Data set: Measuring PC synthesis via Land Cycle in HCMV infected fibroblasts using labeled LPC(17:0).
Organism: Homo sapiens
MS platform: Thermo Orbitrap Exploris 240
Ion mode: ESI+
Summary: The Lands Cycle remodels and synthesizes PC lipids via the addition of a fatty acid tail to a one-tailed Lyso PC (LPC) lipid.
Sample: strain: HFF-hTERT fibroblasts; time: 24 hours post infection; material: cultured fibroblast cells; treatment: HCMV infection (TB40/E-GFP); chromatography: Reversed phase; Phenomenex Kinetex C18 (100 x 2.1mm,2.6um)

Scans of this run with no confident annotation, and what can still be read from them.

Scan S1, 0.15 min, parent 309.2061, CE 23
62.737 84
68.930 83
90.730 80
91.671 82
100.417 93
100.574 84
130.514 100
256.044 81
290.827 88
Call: Tentative composition C18H29O4+. Much of the strong signal is not assigned to this ion.

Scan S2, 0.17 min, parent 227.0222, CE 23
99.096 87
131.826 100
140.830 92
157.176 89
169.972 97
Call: Likely inorganic or metal-containing ion. Confidence 0.65. The spectrum may be mixed.

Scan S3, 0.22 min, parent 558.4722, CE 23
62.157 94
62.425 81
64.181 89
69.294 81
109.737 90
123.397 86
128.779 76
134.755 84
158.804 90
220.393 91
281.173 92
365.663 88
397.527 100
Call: Tentative composition C32H64NO6+. A better scan would help confirm this. Much of the strong signal is not assigned to this ion. The spectrum may be mixed.
